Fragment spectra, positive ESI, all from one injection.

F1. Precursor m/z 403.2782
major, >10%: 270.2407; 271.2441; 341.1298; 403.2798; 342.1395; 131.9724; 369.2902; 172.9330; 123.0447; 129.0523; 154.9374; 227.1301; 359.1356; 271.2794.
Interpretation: Neutral losses: H2S to 369.2902. Small ions: 123.0447 C7H7O2+. Observed at 5.3 min.

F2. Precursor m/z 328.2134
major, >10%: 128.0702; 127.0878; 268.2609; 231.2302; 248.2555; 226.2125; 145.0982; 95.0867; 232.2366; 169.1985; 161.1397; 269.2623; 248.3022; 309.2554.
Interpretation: Neutral losses: SO3 to 248.2555. Small ions: 161.1397 C6H17N4O+. Observed at 5.6 min.

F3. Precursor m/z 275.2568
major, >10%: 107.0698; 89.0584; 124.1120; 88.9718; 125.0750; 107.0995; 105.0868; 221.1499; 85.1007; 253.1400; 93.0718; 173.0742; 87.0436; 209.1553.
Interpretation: Tentatively 2-(2-dodecoxyethoxy)ethanol, CCCCCCCCCCCCOCCOCCO or a related isomer (C16H34O3, [M+H]+). Estimated probability 0.66. Observed at 5.7 min.
Structure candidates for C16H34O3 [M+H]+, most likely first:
  66% 2-(2-dodecoxyethoxy)ethanol, CCCCCCCCCCCCOCCOCCO
  34% none of these
Fragment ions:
  85.1007 C6H13+
  87.0436 C4H7O2+
  107.0698 C4H11O3+

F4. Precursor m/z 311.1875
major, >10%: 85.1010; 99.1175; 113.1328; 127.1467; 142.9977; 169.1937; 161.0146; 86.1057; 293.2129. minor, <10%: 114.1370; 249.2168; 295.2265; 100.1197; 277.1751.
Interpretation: Ranked ion formulas (unconfirmed): C16H28N2O2P+ (49% of fragment height). Small ions: 169.1937 C12H25+, 142.9977 C5H3O5+, 127.1467 C9H19+, 113.1328 C8H17+, 99.1175 C7H15+, 85.1010 C6H13+. Observed at 5.6 min.

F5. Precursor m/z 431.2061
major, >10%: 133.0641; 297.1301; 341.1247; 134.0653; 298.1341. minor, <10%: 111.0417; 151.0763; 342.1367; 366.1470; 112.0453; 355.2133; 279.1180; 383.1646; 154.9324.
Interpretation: Tentative composition C24H31O7+. A better scan would help confirm this. Estimated probability 0.79. Observed at 5.1 min.
Fragment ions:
  133.0641 C9H9O+

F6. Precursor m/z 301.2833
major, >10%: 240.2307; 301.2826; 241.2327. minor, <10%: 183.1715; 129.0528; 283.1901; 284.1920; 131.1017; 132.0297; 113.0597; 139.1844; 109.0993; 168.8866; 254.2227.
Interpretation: Tentative composition C17H37N2O2+. A better scan would help confirm this. Estimated probability 0.70. Observed at 5.1 min.
Structure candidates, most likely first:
  24% lauramidopropyl dimethylamine oxide, CCCCCCCCCCCC(=O)NCCC[N+](C)(C)[O-] as [M+H]+
  6% N-[3-(2-hydroxyethylamino)propyl]dodecanamide, CCCCCCCCCCCC(=O)NCCCNCCO as [M+H]+
  5% 3-(dodecanoylamino)propyl-hydroxy-dimethylazanium, CCCCCCCCCCCC(=O)NCCC[N+](C)(C)O as [M]+
  4% N-[3-(1-hydroxyethylamino)propyl]dodecanamide, CCCCCCCCCCCC(=O)NCCCNC(C)O as [M+H]+
  3% N-[2-(2-hydroxyethylamino)ethyl]tridecanamide, CCCCCCCCCCCCC(=O)NCCNCCO as [M+H]+
  58% none of these
Fragment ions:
  240.2307 C15H30NO+
  301.2826 C17H37N2O2+ (precursor)

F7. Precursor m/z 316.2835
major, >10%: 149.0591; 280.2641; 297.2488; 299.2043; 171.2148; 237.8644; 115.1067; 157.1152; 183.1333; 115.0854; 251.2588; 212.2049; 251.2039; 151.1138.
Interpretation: Tentative composition C18H38NO3+. Some main peaks are unassigned, so the spectrum may be mixed. Observed at 5.3 min.

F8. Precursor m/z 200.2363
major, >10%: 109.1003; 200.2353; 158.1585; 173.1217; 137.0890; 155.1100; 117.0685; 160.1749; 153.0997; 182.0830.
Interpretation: Tentative composition C13H30N+. A better scan would help confirm this. Observed at 5.3 min.

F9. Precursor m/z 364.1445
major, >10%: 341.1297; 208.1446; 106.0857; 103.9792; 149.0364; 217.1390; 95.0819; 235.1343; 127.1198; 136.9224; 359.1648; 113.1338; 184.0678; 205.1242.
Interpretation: Small ions: 106.0857 C4H12NO2+. Observed at 5.3 min.

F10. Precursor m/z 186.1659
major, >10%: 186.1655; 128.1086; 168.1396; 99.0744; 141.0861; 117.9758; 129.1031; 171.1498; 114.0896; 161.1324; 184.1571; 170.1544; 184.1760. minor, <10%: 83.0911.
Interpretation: Not annotated. Observed at 5.5 min.

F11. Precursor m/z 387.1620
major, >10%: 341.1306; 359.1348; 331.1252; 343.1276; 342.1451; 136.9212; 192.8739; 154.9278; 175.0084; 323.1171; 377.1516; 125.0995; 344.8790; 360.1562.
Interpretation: Unassigned. Observed at 5.3 min.

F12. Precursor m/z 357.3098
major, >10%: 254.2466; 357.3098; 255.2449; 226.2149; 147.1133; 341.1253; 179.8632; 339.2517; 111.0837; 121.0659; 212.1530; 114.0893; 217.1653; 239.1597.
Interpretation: Tentative composition C20H41N2O3+. A better scan would help confirm this. Estimated probability 0.71. Observed at 5.2 min.
Fragment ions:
  147.1133 C6H15N2O2+
  226.2149 C14H28NO+
  254.2466 C16H32NO+
  357.3098 C20H41N2O3+ (precursor)

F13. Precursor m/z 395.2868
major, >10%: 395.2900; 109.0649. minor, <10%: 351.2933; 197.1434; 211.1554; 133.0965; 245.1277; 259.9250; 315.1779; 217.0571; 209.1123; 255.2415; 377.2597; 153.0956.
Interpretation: Tentative composition C20H40N2NaO4+. This ion alone may not settle the call. Observed at 5.3 min.

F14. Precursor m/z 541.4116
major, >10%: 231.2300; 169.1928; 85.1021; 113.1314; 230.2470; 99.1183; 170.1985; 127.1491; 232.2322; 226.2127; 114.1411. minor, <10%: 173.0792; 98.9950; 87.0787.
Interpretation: Small ions: 113.1314 C8H17+. Observed at 5.5 min.

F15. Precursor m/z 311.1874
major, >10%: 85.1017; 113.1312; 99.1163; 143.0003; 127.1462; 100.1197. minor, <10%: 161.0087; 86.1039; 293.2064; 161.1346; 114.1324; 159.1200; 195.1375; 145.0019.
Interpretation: Ranked ion formulas (unconfirmed): C16H28N2O2P+ (43% of fragment height). Small ions: 113.1312 C8H17+, 99.1163 C7H15+, 85.1017 C6H13+. Observed at 5.5 min.

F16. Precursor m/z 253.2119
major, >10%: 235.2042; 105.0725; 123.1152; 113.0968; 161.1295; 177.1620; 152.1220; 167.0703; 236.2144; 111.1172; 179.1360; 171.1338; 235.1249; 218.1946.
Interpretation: Not annotated. Observed at 5.7 min.

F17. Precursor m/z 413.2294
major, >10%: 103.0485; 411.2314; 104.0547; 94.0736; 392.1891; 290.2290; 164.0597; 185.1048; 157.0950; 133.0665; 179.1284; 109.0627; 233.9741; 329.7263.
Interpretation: No confident match or formula. Observed at 5.6 min.

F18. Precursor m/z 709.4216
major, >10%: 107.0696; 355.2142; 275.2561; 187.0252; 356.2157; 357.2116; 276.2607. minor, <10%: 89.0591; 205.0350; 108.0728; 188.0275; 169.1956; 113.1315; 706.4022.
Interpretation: Tentative composition C32H69O12S2+. Class: Organic sulfuric acids and derivatives. Estimated probability 0.88. Observed at 5.7 min.
Fragment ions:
  89.0591 C4H9O2+
  107.0696 C4H11O3+
  275.2561 C16H35O3+
  355.2142 C16H35O6S+
  357.2116 C15H33O9+

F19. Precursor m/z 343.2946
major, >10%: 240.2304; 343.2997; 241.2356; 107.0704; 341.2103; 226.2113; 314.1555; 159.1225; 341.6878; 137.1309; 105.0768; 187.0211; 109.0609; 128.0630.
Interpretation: Tentative composition C19H39N2O3+. Observed at 5.5 min.

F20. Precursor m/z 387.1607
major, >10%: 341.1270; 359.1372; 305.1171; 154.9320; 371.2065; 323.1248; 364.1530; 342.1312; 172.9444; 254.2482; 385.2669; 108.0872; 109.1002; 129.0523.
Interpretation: Not annotated. Observed at 5.2 min.

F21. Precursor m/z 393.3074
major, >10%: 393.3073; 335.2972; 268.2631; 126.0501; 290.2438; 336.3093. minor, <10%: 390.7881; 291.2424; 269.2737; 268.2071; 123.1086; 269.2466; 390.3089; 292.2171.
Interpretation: The ion is C21H42N2NaO3+. This ion alone may not settle the call. Observed at 5.4 min.

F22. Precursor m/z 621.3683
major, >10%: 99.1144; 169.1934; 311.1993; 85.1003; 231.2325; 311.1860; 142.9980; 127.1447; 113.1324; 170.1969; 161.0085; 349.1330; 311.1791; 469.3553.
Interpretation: Tentative composition C28H61O10S2+. A better scan would help confirm this. Observed at 5.6 min.

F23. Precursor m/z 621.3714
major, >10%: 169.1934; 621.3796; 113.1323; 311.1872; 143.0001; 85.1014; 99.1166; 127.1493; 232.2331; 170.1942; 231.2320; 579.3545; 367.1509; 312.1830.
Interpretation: Small ions: 169.1934 C12H25+, 113.1323 C8H17+, 99.1166 C7H15+, 85.1014 C6H13+. Observed at 5.5 min.

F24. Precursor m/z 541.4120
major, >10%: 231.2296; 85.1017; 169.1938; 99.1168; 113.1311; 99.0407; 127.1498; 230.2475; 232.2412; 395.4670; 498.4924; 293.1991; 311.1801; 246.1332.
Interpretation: Small ions: 169.1938 C12H25+, 113.1311 C8H17+, 99.1168 C7H15+, 85.1017 C6H13+. Observed at 5.6 min.

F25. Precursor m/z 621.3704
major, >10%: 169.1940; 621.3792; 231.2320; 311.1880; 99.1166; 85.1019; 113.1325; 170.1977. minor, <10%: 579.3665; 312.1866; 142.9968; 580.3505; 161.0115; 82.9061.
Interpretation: Tentative composition C28H61O10S2+. Class: Organic sulfuric acids and derivatives. Estimated probability 0.77. Observed at 5.5 min.
Structure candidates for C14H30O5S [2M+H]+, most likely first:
  11% C12-ae1s (tentative), CCCCCCCCCCCCOCCOS(=O)(=O)O
  89% none of these
Fragment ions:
  85.1019 C6H13+
  99.1166 C7H15+
  113.1325 C8H17+
  169.1940 C12H25+
  231.2320 C14H31O2+
  311.1880 C14H31O5S+

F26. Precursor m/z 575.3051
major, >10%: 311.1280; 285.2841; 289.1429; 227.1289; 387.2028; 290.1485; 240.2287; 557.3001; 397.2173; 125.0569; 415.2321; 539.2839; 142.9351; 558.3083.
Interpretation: Tentative composition C28H47O12+. The call may need more than this one scan. Observed at 5.1 min.

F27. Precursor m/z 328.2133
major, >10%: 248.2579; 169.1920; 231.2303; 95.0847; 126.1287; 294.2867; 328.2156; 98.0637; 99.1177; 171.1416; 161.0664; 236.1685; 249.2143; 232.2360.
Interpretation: Neutral losses: SO3 to 248.2579. Small ions: 95.0847 C7H11+. Observed at 5.5 min.

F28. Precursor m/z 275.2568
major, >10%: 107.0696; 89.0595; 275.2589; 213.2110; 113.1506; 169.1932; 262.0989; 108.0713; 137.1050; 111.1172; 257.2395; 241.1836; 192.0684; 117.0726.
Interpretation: [M+H]+ of C16H34O3; probably 2-(2-dodecoxyethoxy)ethanol, CCCCCCCCCCCCOCCOCCO or a near isomer. Class: Organooxygen compounds. Estimated probability 0.72. Observed at 5.7 min.
Structure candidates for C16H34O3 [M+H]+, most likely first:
  72% 2-(2-dodecoxyethoxy)ethanol, CCCCCCCCCCCCOCCOCCO
  28% none of these
Fragment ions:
  107.0696 C4H11O3+
  111.1172 C8H15+
  275.2589 C16H35O3+ (precursor)

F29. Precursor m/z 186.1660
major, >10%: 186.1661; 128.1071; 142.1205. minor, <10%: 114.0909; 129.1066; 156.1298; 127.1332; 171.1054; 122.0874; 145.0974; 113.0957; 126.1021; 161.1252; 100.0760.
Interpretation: Unknown. Observed at 5.4 min.

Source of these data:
Source: Homo sapiens
MS platform: maXis
Preparation in this study: Moist swabs (50% ethanol) extracted in ethanol-water 1:1; reverse phase C18 LC, positive electrospray on a maXis Impact HD QTOF; amitriptyline as internal standard.
Extract: ethanol-water (1:1)
Method: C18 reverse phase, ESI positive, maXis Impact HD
Material: skin swab, thumb
Clinical group: healthy
Data set: Forensic study, swabs of hands and objects, 80 volunteers.
Accession: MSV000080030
